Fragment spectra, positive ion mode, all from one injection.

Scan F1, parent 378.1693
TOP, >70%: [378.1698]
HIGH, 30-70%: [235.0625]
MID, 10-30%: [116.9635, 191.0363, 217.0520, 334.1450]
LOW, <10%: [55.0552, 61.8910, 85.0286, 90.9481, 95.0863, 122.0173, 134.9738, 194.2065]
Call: Reads as iron adduct ion (FeC16H34O6+). Estimated probability 0.83. RT 5.9 min.

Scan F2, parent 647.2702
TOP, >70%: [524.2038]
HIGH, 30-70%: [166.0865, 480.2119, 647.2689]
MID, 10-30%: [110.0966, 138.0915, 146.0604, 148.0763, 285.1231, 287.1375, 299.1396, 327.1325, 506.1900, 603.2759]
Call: Small ions: 138.0915 C8H12NO+, 110.0966 C7H12N+. No formula scored well. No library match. RT 6.0 min.

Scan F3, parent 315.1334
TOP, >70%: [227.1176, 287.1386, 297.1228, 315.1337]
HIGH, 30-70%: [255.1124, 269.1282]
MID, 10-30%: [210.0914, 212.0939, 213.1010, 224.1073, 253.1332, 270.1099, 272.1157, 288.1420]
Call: Tentatively C=CC1=C(C)C(=O)NC1=Cc1[nH]c(C=O)c(CCC(=O)O)c1C or a related isomer (C17H18N2O4, [M+H]+). Class: Tetrapyrroles and derivatives. Estimated probability 0.51. RT 6.0 min.
Chance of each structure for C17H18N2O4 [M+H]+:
  C=CC1=C(C)C(=O)NC1=Cc1[nH]c(C=O)c(CCC(=O)O)c1C: 23%
  C=CC1=C(C)C(=Cc2[nH]c(C=O)c(CCC(=O)O)c2C)NC1=O: 23%
  other: 54%
Assigned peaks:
  210.0914: C14H12NO+
  212.0939: C13H12N2O+•
  213.1010: C10H15NO4+•
  224.1073: C15H14NO+ loss of C2H5NO3
  227.1176: C14H15N2O+ loss of C3H4O3
  253.1332: C16H17N2O+ loss of CH2O3
  255.1124: C15H15N2O2+ loss of C2H4O2
  269.1282: C16H17N2O2+ loss of CH2O2
  272.1157: C15H16N2O3+•
  287.1386: C16H19N2O3+ loss of CO
  315.1337: C17H19N2O4+ (precursor)

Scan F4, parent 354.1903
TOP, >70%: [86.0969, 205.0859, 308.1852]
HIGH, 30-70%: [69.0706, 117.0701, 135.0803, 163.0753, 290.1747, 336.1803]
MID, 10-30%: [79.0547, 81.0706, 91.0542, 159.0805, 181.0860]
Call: Precursor loses H2O to 336.1803, CH2O2 to 308.1852, CH2O2 + H2O to 290.1747. Small ions: 135.0803 C9H11O+, 117.0701 C9H9+, 91.0542 C7H7+, 86.0969 C5H12N+, 81.0706 C6H9+, 79.0547 C6H7+, 69.0706 C5H9+. Commonly read as 91.0542 (benzyl or tropylium), 86.0969 (leucine or isoleucine immonium), though other structures fit. No formula scored well. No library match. RT 6.0 min.

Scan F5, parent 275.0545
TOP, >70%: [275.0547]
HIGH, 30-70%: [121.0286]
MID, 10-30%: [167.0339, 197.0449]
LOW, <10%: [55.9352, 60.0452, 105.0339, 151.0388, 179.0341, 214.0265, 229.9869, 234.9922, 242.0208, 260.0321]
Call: Ion C14H11O6+, likely [M+H]+ of C14H10O6; structure open. Estimated probability 0.85. RT 6.1 min.
Assigned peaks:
  105.0339: C7H5O+
  121.0286: C7H5O2+
  151.0388: C8H7O3+
  167.0339: C8H7O4+
  179.0341: C9H7O4+ loss of C5H4O2
  260.0321: C13H8O6+•
  275.0547: C14H11O6+ (precursor)

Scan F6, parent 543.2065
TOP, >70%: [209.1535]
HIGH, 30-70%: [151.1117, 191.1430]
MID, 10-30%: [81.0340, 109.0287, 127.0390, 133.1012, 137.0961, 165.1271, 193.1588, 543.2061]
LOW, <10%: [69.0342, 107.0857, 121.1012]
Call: Ion C25H35O13+, likely [M+H]+ of C25H34O13; structure open. Estimated probability 0.84. RT 6.2 min.
Chance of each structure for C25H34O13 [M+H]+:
  CC1=CC(=O)CC(C)(C)C1C=CC(C)OC1OC(COC(=O)CC(=O)O)C(O)C(OC(=O)CC(=O)O)C1O (in silico): 11%
  other: 89%
Assigned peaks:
  69.0342: C4H5O+
  81.0340: C5H5O+
  107.0857: C8H11+
  109.0287: C6H5O2+
  121.1012: C9H13+
  127.0390: C6H7O3+
  133.1012: C10H13+
  137.0961: C9H13O+
  151.1117: C10H15O+
  165.1271: C11H17O+
  191.1430: C13H19O+
  193.1588: C13H21O+
  209.1535: C13H21O2+
  543.2061: C25H35O13+ (precursor)

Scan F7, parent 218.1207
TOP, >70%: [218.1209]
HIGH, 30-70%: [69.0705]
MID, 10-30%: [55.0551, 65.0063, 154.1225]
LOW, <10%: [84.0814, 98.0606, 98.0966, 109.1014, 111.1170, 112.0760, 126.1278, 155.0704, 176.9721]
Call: Tentative composition C10H20NO2S+. Estimated probability 0.56. RT 6.2 min.
Assigned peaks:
  55.0551: C4H7+
  65.0063: CH5OS+
  69.0705: C5H9+
  84.0814: C5H10N+
  98.0606: C5H8NO+
  98.0966: C6H12N+
  109.1014: C8H13+
  111.1170: C8H15+
  112.0760: C6H10NO+
  126.1278: C8H16N+ loss of C2H4O2S
  154.1225: C9H16NO+ loss of CH4OS
  218.1209: C10H20NO2S+ (precursor)

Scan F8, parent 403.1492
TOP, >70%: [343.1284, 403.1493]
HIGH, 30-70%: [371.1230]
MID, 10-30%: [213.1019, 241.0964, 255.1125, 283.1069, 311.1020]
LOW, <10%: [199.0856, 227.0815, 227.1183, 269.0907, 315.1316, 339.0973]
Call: Ion C20H23N2O7+, likely [M+H]+ of C20H22N2O7; structure open. RT 6.2 min.

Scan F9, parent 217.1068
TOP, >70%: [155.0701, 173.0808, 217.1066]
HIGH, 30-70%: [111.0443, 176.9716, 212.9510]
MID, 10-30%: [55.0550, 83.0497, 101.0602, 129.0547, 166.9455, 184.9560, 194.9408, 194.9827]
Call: Tentative composition C10H17O5+. Estimated probability 0.72. RT 6.3 min.
Chance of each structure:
  Lactone G (AA-DEG), O=C1CCCCC(=O)OCCOCCO1 as [M+H]+: 44%
  bis(2-hydroxyethyl) hexanedioate, O=C(CCCCC(=O)OCCO)OCCO as [M+H-H2O]+: 7%
  other: 49%
Assigned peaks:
  55.0550: C4H7+
  83.0497: C5H7O+
  101.0602: C5H9O2+
  111.0443: C6H7O2+
  129.0547: C6H9O3+ loss of C4H8O2
  155.0701: C8H11O3+ loss of C2H6O2
  173.0808: C8H13O4+ loss of C2H4O
  217.1066: C10H17O5+ (precursor)

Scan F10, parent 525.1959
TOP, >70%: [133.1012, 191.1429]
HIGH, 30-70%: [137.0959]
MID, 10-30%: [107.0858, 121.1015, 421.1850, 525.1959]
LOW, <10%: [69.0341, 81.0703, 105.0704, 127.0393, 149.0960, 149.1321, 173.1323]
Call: Tentative composition C25H33O12+. Estimated probability 0.85. RT 6.3 min.
Assigned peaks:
  69.0341: C4H5O+
  81.0703: C6H9+
  105.0704: C8H9+
  107.0858: C8H11+
  121.1015: C9H13+
  127.0393: C6H7O3+
  133.1012: C10H13+
  137.0959: C9H13O+
  149.0960: C10H13O+
  149.1321: C11H17+
  173.1323: C13H17+
  191.1429: C13H19O+
  525.1959: C25H33O12+ (precursor)

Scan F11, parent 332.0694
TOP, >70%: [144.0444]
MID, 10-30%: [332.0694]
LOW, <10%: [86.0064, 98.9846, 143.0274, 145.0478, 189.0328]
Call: [M+H]+ of C15H13N3O4S; best candidate, uncertain: Indolokine A2, O=C(O)CNC(=O)C1CSC(C(=O)c2c[nH]c3ccccc23)=N1. Estimated probability 0.61. RT 6.4 min.
Chance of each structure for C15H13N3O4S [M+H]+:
  Indolokine A2, O=C(O)CNC(=O)C1CSC(C(=O)c2c[nH]c3ccccc23)=N1: 61%
  other: 39%
Assigned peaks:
  86.0064: C3H4NS+
  143.0274: C5H7N2OS+
  144.0444: C9H6NO+
  189.0328: C6H9N2O3S+
  332.0694: C15H14N3O4S+ (precursor)

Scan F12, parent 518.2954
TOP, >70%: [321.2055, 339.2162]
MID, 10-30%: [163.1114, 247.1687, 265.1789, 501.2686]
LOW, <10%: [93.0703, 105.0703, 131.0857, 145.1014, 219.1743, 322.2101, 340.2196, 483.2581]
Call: Ion C25H44NO10+, likely [M+NH4]+ of C25H40O10; structure open. RT 6.5 min.

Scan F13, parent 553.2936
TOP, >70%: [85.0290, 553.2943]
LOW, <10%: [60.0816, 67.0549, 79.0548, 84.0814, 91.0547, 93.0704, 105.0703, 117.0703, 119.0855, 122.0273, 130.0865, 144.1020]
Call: Small ions: 144.1020 C7H14NO2+, 130.0865 C6H12NO2+, 119.0855 C9H11+, 117.0703 C9H9+, 105.0703 C8H9+, 93.0704 C7H9+, 91.0547 C7H7+, 85.0290 C4H5O2+, 84.0814 C5H10N+, 79.0548 C6H7+, 67.0549 C5H7+. Commonly read as 85.0290 (the acylcarnitine marker), though other structures fit. Candidate ion formulas, none certain: C28H45N2O7S+ (91% of fragment height). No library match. RT 6.6 min.

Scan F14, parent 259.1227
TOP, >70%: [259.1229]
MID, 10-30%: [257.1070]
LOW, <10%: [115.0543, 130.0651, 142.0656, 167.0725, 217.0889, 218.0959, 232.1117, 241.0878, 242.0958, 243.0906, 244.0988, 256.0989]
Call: Ion C18H15N2+, likely [M+H]+ of C18H14N2; structure open. RT 6.7 min.

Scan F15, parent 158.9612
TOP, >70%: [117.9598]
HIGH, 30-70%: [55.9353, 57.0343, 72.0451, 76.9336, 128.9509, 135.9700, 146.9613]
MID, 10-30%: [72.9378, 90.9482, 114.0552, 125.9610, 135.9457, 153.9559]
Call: Reads as inorganic or metal-containing ion. Estimated probability 0.80. RT 6.7 min.

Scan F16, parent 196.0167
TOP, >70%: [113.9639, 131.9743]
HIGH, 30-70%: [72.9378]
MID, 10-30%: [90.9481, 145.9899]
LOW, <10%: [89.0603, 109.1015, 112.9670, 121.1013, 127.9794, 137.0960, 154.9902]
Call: Reads as inorganic or metal-containing ion. Estimated probability 0.80. RT 6.8 min.

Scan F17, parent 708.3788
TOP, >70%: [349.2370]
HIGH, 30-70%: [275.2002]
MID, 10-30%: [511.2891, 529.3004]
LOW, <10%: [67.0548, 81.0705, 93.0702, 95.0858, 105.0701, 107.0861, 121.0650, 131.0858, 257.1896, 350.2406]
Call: Tentatively CCC=CCC1C(=O)C=CC1CCCCCCCC(=O)OC(CO)COC1OC(COC2OC(CO)C(O)C(O)C2O)C(O)C(O)C1O or a related isomer (C33H54O15, [M+NH4]+). Estimated probability 0.50. RT 6.8 min.
Chance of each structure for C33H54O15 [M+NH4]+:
  CCC=CCC1C(=O)C=CC1CCCCCCCC(=O)OC(CO)COC1OC(COC2OC(CO)C(O)C(O)C2O)C(O)C(O)C1O: 5%
  CCC=CCC1C(=O)C=CC1CCCCCCCC(=O)OCC(O)COC1OC(COC2OC(CO)C(O)C(O)C2O)C(O)C(O)C1O (in silico): 5%
  other: 90%
Assigned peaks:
  67.0548: C5H7+
  81.0705: C6H9+
  93.0702: C7H9+
  95.0858: C7H11+
  105.0701: C8H9+
  107.0861: C8H11+
  121.0650: C8H9O+
  131.0858: C10H11+
  257.1896: C18H25O+
  275.2002: C18H27O2+
  349.2370: C21H33O4+
  529.3004: C27H45O10+

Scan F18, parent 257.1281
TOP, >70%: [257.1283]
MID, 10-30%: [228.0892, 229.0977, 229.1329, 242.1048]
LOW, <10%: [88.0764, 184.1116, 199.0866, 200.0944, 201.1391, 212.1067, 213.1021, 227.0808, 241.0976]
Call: The ion is C15H17N2O2+. Estimated probability 1.00. RT 6.9 min.
Assigned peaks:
  88.0764: C4H10NO+
  184.1116: C13H14N+ loss of C2H3NO2
  199.0866: C12H11N2O+ loss of C3H6O
  200.0944: C12H12N2O+•
  201.1391: C13H17N2+ loss of C2O2
  212.1067: C14H14NO+ loss of CH3NO
  213.1021: C13H13N2O+ loss of C2H4O
  228.0892: C13H12N2O2+•
  229.0977: C13H13N2O2+ loss of C2H4
  241.0976: C14H13N2O2+ loss of CH4
  242.1048: C14H14N2O2+•
  257.1283: C15H17N2O2+ (precursor)

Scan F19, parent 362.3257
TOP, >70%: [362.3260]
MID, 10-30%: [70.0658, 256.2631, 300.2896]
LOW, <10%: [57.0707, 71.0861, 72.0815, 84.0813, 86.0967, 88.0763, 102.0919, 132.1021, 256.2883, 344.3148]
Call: Tentatively CCCCCCCCCCCCN(CCOCCO)CCOCCO or a related isomer (C20H43NO4, [M+H]+). Class: Organonitrogen compounds. Estimated probability 0.55. RT 7.0 min.
Chance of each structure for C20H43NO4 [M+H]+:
  CCCCCCCCCCCCN(CCOCCO)CCOCCO: 55%
  other: 45%
Assigned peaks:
  57.0707: C4H9+
  70.0658: C4H8N+
  71.0861: C5H11+
  72.0815: C4H10N+
  84.0813: C5H10N+
  86.0967: C5H12N+
  88.0763: C4H10NO+
  102.0919: C5H12NO+
  132.1021: C6H14NO2+
  256.2631: C16H34NO+
  300.2896: C18H38NO2+ loss of C2H6O2
  362.3260: C20H44NO4+ (precursor)

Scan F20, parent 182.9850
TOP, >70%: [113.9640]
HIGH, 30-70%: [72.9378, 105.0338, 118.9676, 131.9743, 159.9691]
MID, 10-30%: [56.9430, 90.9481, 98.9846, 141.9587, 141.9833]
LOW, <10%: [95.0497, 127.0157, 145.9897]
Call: Reads as inorganic or metal-containing ion. Estimated probability 0.80. RT 7.1 min.

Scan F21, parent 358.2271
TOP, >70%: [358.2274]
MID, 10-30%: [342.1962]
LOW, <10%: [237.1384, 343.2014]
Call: [M]+ of C24H28N3; best candidate, uncertain: CNc1ccc(C(=C2C=CC(=[N+](C)C)C=C2)c2ccc(N(C)C)cc2)cc1. Class: Benzene and substituted derivatives. Estimated probability 0.60. RT 7.1 min.
Chance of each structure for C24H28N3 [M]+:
  CNc1ccc(C(=C2C=CC(=[N+](C)C)C=C2)c2ccc(N(C)C)cc2)cc1: 60%
  other: 40%
Assigned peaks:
  237.1384: C16H17N2+
  342.1962: C23H24N3+ loss of CH4
  358.2274: C24H28N3+ (precursor)

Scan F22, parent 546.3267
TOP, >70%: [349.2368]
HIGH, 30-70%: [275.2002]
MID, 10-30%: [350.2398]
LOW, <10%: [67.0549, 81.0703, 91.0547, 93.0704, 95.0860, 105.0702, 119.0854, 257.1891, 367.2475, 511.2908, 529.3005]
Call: Ion C27H48NO10+, likely [M+NH4]+ of C27H44O10; structure open. RT 7.4 min.

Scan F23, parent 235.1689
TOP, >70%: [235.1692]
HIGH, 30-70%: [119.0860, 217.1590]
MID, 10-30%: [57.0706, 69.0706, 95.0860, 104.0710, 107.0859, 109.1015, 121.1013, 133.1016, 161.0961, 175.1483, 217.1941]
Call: Ion C15H23O2+, likely [M+H]+ of C15H22O2; structure open. Estimated probability 0.84. RT 7.4 min.
Assigned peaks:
  57.0706: C4H9+
  69.0706: C5H9+
  95.0860: C7H11+
  107.0859: C8H11+
  109.1015: C8H13+
  119.0860: C9H11+
  121.1013: C9H13+
  133.1016: C10H13+
  161.0961: C11H13O+ loss of C4H10O
  175.1483: C13H19+ loss of C2H4O2
  217.1590: C15H21O+ loss of H2O
  235.1692: C15H23O2+ (precursor)

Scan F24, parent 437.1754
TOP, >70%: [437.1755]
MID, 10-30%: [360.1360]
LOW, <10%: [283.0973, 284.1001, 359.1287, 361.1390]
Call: Precursor loses C6H6 to 359.1287. No formula scored well. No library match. RT 7.5 min.

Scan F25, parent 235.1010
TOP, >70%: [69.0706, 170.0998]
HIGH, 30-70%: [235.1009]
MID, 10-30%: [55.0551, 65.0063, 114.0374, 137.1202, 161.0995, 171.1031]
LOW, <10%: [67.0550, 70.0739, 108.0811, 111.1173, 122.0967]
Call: Likely 1-isothiocyanato-8-methanesulfinyloctane, C[S+]([O-])CCCCCCCCN=C=S (C10H19NOS2, [M+H]+). What was isolated is the M+1 isotope of that ion. Estimated probability 0.77. RT 7.6 min.

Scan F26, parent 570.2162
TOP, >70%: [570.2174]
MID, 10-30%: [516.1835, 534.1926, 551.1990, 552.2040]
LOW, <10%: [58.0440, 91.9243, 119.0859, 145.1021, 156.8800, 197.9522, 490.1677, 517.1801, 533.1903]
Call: Small ions: 119.0859 C9H11+. No formula scored well. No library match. RT 7.6 min.

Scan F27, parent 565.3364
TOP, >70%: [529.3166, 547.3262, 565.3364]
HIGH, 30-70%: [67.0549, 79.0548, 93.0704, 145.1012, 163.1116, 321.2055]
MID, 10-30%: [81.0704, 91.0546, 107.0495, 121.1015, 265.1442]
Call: Tentative composition C31H49O9+. Estimated probability 0.70. RT 7.6 min.
Assigned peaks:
  67.0549: C5H7+
  79.0548: C6H7+
  81.0704: C6H9+
  91.0546: C7H7+
  93.0704: C7H9+
  107.0495: C7H7O+
  121.1015: C9H13+
  145.1012: C11H13+
  163.1116: C11H15O+
  265.1442: C15H21O4+
  529.3166: C31H45O7+ loss of 2 H2O
  547.3262: C31H47O8+ loss of H2O
  565.3364: C31H49O9+ (precursor)

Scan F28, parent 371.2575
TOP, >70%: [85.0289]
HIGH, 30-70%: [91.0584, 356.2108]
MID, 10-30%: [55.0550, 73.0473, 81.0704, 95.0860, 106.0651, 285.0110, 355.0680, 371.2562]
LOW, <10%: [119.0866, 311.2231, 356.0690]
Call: The ion is C24H35O3+. A better scan would help confirm this. RT 7.8 min.

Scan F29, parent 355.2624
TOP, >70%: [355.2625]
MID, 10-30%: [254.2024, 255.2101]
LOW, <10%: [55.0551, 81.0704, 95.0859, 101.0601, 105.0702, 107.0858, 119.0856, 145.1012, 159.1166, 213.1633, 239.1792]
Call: The ion is C24H35O2+. Class: Steroids and steroid derivatives. Possibly formed in the source. Estimated probability 1.00. RT 7.8 min.
Assigned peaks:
  55.0551: C4H7+
  81.0704: C6H9+
  95.0859: C7H11+
  101.0601: C5H9O2+
  105.0702: C8H9+
  107.0858: C8H11+
  119.0856: C9H11+
  145.1012: C11H13+
  159.1166: C12H15+
  213.1633: C16H21+
  239.1792: C18H23+
  355.2625: C24H35O2+ (precursor)

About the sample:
Run type: pooled QC
Data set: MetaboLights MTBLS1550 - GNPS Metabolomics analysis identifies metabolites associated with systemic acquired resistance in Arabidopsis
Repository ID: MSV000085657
